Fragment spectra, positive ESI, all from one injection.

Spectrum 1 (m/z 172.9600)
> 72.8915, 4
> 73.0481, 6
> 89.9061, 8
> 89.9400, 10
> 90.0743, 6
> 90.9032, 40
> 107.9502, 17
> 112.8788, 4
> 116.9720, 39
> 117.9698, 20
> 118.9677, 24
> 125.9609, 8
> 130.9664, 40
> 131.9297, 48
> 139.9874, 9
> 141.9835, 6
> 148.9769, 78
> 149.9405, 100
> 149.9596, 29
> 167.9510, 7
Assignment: Reads as inorganic or metal-containing ion. tR 8.5 min.

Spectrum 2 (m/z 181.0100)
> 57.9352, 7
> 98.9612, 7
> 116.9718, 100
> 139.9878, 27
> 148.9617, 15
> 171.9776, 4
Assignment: Reads as inorganic or metal-containing ion. tR 8.5 min.

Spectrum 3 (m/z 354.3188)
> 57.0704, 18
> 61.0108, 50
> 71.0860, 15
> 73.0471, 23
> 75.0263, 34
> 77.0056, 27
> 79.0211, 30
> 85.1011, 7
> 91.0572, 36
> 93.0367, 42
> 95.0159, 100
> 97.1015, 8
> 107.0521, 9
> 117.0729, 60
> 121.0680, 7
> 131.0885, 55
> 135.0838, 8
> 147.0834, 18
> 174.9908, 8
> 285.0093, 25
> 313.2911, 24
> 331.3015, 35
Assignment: Low-mass fragments fit 97.1015 C7H13+, 85.1011 C6H13+, 71.0860 C5H11+, 57.0704 C4H9+. tR 8.2 min.

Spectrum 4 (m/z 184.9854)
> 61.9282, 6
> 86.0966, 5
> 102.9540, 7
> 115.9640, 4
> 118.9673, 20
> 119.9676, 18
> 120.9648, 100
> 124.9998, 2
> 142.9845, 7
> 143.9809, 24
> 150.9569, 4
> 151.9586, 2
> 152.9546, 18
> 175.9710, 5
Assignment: Reads as inorganic or metal-containing ion. tR 8.0 min.

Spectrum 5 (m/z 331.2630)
> 67.0546, 24 <C5H7+>
> 69.0704, 6 <C5H9+>
> 81.0700, 31 <C6H9+>
> 91.0542, 6 <C7H7+>
> 93.0699, 14 <C7H9+>
> 95.0855, 30 <C7H11+>
> 105.0698, 16 <C8H9+>
> 107.0854, 12 <C8H11+>
> 109.1011, 21 <C8H13+>
> 119.0857, 23 <C9H11+>
> 121.1010, 21 <C9H13+>
> 123.1165, 10 <C9H15+>
> 131.0855, 6 <C10H11+>
> 133.1012, 19 <C10H13+>
> 135.1168, 14 <C10H15+>
> 145.1012, 6 <C11H13+>
> 147.1171, 17 <C11H15+>
> 149.1328, 5 <C11H17+>
> 161.1327, 24 <C12H17+>
> 175.1480, 15 <C13H19+>
> 189.1641, 6 <C14H21+>
> 331.2620, 100 <C22H35O2+ precursor>
Assignment: A weak lead: FA 22:4;O, C22H36O3, [M+H-H2O]+. tR 7.9 min.

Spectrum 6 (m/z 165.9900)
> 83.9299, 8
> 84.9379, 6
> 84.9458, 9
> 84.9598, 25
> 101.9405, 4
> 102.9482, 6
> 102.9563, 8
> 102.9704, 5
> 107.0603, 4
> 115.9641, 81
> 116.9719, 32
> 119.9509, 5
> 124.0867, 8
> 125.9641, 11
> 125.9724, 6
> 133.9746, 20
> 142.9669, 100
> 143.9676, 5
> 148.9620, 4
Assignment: Reads as inorganic or metal-containing ion. tR 8.2 min.

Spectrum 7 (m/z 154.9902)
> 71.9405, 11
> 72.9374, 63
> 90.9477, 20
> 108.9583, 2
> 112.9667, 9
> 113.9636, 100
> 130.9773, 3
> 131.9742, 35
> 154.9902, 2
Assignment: Reads as inorganic or metal-containing ion. tR 8.5 min.

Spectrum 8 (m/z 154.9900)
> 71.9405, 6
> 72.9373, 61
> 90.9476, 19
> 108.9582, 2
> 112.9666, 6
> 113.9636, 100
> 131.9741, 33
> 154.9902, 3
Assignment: Reads as inorganic or metal-containing ion. tR 8.0 min.

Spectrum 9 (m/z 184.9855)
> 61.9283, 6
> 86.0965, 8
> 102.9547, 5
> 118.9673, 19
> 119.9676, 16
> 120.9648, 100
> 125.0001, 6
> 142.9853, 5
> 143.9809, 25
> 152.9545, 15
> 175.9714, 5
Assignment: Reads as inorganic or metal-containing ion. tR 8.5 min.

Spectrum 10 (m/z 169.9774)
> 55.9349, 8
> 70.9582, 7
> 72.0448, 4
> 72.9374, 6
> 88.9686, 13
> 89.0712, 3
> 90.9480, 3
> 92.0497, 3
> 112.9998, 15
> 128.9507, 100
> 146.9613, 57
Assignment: Reads as inorganic or metal-containing ion. tR 8.3 min.

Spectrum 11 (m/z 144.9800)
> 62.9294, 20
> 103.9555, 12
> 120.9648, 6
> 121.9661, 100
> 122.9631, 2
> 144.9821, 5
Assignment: Reads as inorganic or metal-containing ion. A better scan would help confirm this. tR 8.1 min.

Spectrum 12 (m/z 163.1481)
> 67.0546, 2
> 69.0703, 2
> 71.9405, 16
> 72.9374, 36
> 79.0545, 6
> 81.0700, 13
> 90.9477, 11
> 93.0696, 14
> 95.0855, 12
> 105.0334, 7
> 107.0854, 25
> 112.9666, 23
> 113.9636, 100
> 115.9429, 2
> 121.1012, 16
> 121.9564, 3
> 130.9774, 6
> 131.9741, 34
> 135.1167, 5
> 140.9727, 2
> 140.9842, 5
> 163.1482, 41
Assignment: The ion is C12H19+. A better scan would help confirm this. Some main peaks are unassigned, so the spectrum may be mixed. tR 8.3 min.

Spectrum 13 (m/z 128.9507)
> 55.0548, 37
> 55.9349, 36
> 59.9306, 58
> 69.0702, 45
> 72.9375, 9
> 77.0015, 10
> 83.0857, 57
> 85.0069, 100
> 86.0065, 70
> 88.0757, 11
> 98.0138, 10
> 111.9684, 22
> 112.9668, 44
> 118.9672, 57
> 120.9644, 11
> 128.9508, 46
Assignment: Reads as inorganic or metal-containing ion. tR 8.3 min.

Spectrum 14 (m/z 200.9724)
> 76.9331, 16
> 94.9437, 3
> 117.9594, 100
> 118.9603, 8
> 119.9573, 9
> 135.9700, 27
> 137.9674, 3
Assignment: Reads as inorganic or metal-containing ion. tR 8.0 min.

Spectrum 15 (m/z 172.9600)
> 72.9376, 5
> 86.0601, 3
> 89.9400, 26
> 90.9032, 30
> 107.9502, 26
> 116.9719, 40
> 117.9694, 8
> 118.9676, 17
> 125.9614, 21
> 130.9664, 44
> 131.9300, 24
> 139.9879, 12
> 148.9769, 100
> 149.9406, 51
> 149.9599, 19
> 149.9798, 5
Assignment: Reads as inorganic or metal-containing ion. tR 8.0 min.

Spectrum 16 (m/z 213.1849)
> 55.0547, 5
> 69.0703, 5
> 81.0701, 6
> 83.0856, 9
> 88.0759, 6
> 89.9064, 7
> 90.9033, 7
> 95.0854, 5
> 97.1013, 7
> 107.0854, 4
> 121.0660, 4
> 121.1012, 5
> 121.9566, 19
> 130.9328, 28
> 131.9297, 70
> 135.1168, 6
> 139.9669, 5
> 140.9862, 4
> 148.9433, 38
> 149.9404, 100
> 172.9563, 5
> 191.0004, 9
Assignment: Ion formula probably C13H25O2+. Some main peaks are unassigned, so the spectrum may be mixed. tR 8.3 min.

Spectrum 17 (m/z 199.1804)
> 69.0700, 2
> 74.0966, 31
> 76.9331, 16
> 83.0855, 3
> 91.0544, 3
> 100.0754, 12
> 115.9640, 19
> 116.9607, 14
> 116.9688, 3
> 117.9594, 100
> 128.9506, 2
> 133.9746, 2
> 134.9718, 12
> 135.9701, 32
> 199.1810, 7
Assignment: Likely formula C11H22N2O ([M+H]+, ion C11H23N2O+). Some main peaks are unassigned, so the spectrum may be mixed. tR 8.4 min.

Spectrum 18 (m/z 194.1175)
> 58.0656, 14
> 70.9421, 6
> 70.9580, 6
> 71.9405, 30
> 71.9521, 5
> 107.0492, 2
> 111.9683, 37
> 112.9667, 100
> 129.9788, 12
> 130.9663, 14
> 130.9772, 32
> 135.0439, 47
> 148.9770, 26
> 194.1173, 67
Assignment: Ion formula probably C11H16NO2+. Some main peaks are unassigned, so the spectrum may be mixed. tR 8.4 min.

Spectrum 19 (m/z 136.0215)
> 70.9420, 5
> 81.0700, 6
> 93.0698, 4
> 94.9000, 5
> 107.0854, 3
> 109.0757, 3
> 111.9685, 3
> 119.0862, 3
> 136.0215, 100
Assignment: Reads as inorganic or metal-containing ion. A better scan would help confirm this. tR 8.5 min.

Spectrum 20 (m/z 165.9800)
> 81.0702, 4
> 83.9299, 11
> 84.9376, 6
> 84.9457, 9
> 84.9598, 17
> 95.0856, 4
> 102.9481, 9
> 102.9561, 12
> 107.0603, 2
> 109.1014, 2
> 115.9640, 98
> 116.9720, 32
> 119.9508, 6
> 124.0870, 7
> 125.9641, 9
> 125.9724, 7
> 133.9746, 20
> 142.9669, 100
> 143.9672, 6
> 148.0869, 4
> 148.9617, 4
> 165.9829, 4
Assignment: Reads as inorganic or metal-containing ion. tR 8.3 min.

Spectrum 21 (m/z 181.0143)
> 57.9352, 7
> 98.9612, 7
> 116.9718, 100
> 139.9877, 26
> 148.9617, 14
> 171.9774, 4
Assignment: Reads as inorganic or metal-containing ion. tR 8.0 min.

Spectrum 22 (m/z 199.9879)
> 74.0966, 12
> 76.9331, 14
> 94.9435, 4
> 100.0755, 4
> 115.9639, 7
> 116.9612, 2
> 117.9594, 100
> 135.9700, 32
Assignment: Reads as inorganic or metal-containing ion. tR 8.0 min.

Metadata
Sample origin: Mus musculus
Acquired on: Q Exactive
Study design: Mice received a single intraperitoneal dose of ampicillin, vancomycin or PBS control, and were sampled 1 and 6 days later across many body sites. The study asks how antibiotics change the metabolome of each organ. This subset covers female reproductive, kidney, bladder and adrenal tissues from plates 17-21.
Sex: female
Material: uterine cervix
Method: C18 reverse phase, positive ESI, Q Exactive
Extract: methanol-water (1:1)
Dataset: ABX 3D Mouse Plates 17-21
